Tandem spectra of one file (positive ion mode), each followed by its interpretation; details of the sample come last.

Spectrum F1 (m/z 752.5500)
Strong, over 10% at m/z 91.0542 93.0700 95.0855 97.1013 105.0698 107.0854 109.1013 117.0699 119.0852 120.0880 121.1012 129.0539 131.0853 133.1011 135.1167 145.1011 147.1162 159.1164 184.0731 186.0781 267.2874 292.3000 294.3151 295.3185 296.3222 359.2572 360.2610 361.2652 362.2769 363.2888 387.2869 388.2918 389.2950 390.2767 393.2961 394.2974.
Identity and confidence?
Best ion formula, uncertain: C43H77NO7P+. The selected precursor is its M+2 isotope peak. Confidence 0.69. Eluted at 45.1 min.

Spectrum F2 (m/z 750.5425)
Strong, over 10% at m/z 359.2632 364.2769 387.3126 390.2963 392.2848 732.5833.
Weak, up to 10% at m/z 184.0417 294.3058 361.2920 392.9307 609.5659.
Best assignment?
The ion is C43H77NO7P+. Likely class: Glycerophospholipids. A better scan would help confirm this. Confidence 0.93. Eluted at 45.3 min.
Assigned peaks: 387.3126 C25H41NO2+•

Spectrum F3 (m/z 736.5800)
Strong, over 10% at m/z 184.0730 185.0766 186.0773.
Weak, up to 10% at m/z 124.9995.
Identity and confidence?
A weak lead: PC O-32:0;O, C40H82NO8P, [M+H]+. Confidence 0.83. Eluted at 45.5 min.
Assigned peaks: 184.0730 C5H15NO4P+

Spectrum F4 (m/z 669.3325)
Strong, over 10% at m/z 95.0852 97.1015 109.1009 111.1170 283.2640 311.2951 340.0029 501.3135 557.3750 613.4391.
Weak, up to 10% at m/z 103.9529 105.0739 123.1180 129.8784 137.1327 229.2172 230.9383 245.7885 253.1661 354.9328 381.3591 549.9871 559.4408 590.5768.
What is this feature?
Best ion formula, uncertain: C34H55O9P2+. The call may need more than this one scan. Eluted at 45.9 min.

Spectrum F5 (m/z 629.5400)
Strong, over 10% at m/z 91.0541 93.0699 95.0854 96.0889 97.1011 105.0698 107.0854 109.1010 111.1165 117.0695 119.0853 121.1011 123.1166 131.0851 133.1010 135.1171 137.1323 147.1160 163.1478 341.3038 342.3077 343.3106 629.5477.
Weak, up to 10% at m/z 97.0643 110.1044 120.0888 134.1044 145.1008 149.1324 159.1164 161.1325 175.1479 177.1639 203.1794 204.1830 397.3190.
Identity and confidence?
Small ions: 163.1478 C12H19+, 161.1325 C12H17+, 159.1164 C12H15+, 149.1324 C11H17+, 145.1008 C11H13+, 137.1323 C10H17+, 135.1171 C10H15+, 133.1010 C10H13+, 131.0851 C10H11+, 123.1166 C9H15+, 121.1011 C9H13+, 119.0853 C9H11+, 117.0695 C9H9+, 111.1165 C8H15+, 109.1010 C8H13+, 107.0854 C8H11+, 105.0698 C8H9+, 97.1011 C7H13+, 95.0854 C7H11+, 93.0699 C7H9+, 91.0541 C7H7+. Often a marker: 91.0541 (benzyl or tropylium); isomers are possible. Eluted at 46.0 min.

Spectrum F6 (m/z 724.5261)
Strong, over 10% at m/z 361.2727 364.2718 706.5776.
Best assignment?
Best ion formula, uncertain: C41H75NO7P+. Eluted at 46.3 min.

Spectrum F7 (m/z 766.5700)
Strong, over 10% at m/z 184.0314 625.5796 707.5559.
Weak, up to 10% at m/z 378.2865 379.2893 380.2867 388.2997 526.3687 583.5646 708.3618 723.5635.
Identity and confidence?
The ion is C44H81NO7P+. A better scan would help confirm this. Eluted at 46.7 min.

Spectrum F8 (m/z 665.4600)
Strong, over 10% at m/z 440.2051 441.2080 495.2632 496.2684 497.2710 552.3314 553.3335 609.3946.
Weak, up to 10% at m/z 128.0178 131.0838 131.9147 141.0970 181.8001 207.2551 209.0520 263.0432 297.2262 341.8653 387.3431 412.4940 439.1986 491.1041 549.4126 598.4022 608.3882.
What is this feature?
Best ion formula, uncertain: C42H64O4P+. The selected precursor is its M+2 isotope peak. Eluted at 47.0 min.

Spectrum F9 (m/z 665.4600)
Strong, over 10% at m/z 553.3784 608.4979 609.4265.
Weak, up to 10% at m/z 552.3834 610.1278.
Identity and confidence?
Best ion formula, uncertain: C42H64O4P+. The selected precursor is its M+2 isotope peak. Eluted at 48.0 min.

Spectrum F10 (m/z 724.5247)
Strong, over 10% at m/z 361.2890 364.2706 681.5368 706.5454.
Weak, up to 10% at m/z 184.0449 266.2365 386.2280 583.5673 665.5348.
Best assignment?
Best ion formula, uncertain: C41H75NO7P+. A better scan would help confirm this. Eluted at 48.1 min.

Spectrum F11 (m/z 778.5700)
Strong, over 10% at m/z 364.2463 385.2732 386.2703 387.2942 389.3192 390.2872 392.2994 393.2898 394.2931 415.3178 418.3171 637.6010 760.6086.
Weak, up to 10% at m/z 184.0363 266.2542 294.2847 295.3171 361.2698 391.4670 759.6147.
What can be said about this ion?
Best ion formula, uncertain: C45H81NO7P+. A better scan would help confirm this. Eluted at 48.2 min.

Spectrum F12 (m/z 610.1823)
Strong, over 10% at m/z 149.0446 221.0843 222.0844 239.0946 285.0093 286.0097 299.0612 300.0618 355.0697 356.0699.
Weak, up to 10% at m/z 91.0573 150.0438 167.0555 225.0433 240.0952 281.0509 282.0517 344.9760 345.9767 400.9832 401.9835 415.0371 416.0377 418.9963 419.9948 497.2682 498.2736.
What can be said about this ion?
Likely siloxane background ion. Confidence 0.95. Eluted at 48.2 min.

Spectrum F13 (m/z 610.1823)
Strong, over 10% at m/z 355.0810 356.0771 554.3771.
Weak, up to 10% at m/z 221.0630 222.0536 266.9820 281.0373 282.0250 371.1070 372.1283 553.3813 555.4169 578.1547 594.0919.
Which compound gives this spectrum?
Likely siloxane background ion. A better scan would help confirm this. Confidence 0.93. Eluted at 48.2 min.

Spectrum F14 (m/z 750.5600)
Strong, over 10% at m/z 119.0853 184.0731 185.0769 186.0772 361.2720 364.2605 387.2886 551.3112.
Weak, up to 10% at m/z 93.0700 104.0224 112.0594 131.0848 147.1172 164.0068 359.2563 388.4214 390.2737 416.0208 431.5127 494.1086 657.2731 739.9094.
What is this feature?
Small ions: 147.1172 C11H15+, 131.0848 C10H11+, 119.0853 C9H11+, 93.0700 C7H9+. Eluted at 48.5 min.

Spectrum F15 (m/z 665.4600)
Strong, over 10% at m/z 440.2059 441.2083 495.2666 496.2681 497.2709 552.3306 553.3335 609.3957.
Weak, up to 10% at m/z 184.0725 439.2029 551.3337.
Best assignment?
Best ion formula, uncertain: C42H64O4P+. The selected precursor is its M+2 isotope peak. Eluted at 49.1 min.

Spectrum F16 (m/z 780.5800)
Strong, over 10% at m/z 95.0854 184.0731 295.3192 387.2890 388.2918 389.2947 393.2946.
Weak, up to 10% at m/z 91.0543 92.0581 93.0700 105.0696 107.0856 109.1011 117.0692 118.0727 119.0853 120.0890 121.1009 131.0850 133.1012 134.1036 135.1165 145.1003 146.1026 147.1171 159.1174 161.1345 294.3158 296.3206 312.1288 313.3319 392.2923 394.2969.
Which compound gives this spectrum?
Small ions: 121.1009 C9H13+, 119.0853 C9H11+, 107.0856 C8H11+, 105.0696 C8H9+, 95.0854 C7H11+, 93.0700 C7H9+, 91.0543 C7H7+. Eluted at 49.2 min.

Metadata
Organism: Homo sapiens
Mass spectrometer: LTQ Orbitrap Velos
Preparation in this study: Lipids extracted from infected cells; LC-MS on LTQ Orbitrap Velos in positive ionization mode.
Strain: 2B4
Treatment: mock infection
Time: 48 h post-infection
Material: cells
Method: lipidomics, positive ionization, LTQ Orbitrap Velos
Dose: MOI 5
Study: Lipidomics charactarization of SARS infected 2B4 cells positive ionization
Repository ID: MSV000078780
